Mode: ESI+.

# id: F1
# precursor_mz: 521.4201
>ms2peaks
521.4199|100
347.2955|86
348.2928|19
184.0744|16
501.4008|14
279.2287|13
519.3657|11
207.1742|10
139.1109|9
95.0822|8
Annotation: Ion formula probably C32H57O5+. Eluted at 9.1 min.

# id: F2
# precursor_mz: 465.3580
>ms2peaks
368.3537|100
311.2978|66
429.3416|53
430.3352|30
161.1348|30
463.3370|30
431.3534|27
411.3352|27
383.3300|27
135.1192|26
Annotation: Ion formula probably C28H49O5+. A better scan would help confirm this. Much of the strong signal is not assigned to this ion. Eluted at 9.1 min.

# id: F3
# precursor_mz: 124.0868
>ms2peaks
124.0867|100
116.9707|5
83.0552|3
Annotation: Ion formula probably C6H10N3+. A better scan would help confirm this. Eluted at 9.1 min.

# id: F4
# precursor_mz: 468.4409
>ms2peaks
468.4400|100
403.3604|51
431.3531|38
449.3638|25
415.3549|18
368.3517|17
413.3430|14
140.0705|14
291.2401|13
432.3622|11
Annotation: Ion formula probably C29H58NO3+. A better scan would help confirm this. Much of the strong signal is not assigned to this ion. Eluted at 9.2 min.

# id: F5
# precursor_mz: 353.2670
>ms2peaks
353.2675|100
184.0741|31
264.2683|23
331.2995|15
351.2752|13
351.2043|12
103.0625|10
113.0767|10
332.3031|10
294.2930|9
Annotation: Not annotated. Eluted at 9.2 min.

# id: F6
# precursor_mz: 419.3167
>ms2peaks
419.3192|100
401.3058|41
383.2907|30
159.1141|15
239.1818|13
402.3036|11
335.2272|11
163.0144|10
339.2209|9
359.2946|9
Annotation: Mass differences fit H2O to 401.3058, C2H4O2 to 359.2946. Eluted at 9.2 min.

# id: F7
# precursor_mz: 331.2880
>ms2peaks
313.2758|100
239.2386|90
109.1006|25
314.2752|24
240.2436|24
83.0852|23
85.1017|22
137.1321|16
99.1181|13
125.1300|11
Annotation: Mass differences fit H2O to 313.2758. Small ions: 109.1006 C8H13+, 83.0852 C6H11+. Eluted at 9.2 min.

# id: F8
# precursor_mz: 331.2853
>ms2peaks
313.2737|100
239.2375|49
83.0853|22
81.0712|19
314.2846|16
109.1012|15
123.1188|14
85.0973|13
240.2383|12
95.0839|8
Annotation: Ion C19H39O4+, likely [M+H]+ of C19H38O4; structure open. A better scan would help confirm this. Estimated probability 0.80. Eluted at 9.2 min.
Peaks:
83.0853 = C6H11+
109.1012 = C8H13+
239.2375 = C16H31O+ (C3H8O3 lost)
313.2737 = C19H37O3+ (H2O lost)

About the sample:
Sample origin: Homo sapiens
MS platform: maXis 4G
Study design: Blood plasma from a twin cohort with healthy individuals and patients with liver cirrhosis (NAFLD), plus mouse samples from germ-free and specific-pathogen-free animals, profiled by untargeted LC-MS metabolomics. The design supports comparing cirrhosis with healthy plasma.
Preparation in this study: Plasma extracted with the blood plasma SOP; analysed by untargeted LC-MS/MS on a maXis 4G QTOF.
Material: blood plasma
Clinical group: liver cirrhosis
Title: Nobel twin study blood plasma
Tags: blood, serum, twins, NAFLD, Cirrhosis
